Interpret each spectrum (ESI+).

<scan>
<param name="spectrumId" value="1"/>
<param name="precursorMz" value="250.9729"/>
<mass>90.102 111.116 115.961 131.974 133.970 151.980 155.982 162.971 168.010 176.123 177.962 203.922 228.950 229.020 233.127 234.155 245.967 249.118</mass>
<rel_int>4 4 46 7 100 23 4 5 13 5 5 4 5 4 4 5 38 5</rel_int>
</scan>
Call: Likely inorganic or metal-containing ion. This scan alone may not settle the call. It comes off at 10.7 min.

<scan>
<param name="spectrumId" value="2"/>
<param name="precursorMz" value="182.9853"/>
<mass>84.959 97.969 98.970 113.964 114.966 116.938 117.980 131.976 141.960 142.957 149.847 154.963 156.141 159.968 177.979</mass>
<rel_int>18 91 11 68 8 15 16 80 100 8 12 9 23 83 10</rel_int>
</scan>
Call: Likely inorganic or metal-containing ion. It comes off at 10.9 min.

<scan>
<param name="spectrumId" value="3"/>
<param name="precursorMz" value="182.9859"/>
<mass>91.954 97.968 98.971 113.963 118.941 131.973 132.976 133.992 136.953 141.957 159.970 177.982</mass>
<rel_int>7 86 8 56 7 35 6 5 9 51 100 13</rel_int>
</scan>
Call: Likely inorganic or metal-containing ion. It comes off at 10.8 min.

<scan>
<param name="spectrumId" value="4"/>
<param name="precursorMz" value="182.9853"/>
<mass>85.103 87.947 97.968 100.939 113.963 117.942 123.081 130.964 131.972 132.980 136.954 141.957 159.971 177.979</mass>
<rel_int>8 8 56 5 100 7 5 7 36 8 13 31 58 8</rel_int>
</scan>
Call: Likely inorganic or metal-containing ion. It comes off at 10.8 min.

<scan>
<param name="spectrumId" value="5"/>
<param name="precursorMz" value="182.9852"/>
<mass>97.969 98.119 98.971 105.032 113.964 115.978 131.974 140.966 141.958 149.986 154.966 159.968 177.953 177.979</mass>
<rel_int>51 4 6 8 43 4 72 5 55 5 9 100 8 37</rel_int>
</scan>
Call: Likely inorganic or metal-containing ion. It comes off at 10.8 min.

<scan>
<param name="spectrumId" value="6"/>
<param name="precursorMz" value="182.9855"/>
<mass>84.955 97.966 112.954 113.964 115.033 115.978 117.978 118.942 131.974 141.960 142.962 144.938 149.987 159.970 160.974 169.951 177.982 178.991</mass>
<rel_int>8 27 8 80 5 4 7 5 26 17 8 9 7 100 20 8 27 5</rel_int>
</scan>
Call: Likely inorganic or metal-containing ion. It comes off at 10.7 min.

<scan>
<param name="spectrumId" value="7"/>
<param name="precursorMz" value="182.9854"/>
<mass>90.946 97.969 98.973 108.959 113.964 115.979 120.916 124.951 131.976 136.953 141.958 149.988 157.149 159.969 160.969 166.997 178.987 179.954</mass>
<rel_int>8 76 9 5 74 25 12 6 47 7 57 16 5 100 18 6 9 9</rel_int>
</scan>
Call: Likely inorganic or metal-containing ion. It comes off at 10.7 min.

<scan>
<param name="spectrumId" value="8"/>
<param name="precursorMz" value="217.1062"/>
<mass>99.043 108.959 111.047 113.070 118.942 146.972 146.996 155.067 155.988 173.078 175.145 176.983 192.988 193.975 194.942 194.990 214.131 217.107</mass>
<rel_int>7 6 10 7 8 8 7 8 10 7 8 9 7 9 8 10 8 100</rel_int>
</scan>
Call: Ion formula probably C10H17O5+. This spectrum alone may not be enough to confirm it. It comes off at 10.9 min.

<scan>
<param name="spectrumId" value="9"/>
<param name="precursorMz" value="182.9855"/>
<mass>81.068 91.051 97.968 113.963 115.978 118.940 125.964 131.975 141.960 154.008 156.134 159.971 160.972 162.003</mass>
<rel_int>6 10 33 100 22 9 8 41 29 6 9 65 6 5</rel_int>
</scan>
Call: Likely inorganic or metal-containing ion. It comes off at 10.9 min.

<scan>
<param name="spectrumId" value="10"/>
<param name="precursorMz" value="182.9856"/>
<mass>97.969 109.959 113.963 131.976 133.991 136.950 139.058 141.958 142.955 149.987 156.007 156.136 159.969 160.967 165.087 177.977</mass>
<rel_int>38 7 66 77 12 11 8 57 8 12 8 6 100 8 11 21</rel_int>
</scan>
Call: Likely inorganic or metal-containing ion. It comes off at 10.9 min.

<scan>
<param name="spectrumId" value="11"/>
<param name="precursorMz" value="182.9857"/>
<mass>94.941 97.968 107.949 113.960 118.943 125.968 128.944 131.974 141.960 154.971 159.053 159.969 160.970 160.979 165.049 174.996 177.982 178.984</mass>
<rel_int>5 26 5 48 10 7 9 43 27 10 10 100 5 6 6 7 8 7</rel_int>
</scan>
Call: Likely inorganic or metal-containing ion. It comes off at 10.7 min.

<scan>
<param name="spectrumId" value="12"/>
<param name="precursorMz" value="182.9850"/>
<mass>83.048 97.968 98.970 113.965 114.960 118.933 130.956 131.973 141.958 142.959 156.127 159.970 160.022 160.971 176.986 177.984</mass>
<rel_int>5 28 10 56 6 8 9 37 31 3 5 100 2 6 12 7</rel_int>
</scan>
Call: Likely inorganic or metal-containing ion. It comes off at 10.8 min.

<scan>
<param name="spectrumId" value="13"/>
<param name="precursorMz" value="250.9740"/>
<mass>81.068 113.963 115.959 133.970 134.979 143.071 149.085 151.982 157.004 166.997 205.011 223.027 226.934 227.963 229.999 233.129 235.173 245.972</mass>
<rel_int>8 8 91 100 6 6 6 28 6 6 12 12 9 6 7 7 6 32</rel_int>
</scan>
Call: Likely inorganic or metal-containing ion. This scan alone may not settle the call. It comes off at 10.7 min.

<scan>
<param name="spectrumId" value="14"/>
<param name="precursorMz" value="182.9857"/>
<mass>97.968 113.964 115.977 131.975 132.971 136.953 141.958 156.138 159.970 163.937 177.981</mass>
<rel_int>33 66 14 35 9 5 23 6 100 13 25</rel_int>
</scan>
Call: Likely inorganic or metal-containing ion. It comes off at 10.9 min.

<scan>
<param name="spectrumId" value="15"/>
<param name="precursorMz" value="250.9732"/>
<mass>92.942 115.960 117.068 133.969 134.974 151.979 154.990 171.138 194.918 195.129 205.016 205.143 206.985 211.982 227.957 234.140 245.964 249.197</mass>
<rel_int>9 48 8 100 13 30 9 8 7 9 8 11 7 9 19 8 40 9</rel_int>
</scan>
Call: Likely inorganic or metal-containing ion. It comes off at 10.7 min.

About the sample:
Mass spectrometer: maXis
Method: RP C18 LC-MS/MS positive, maXis qTOF
Run type: blank
Project: AMG 500 antibiotics 09222016
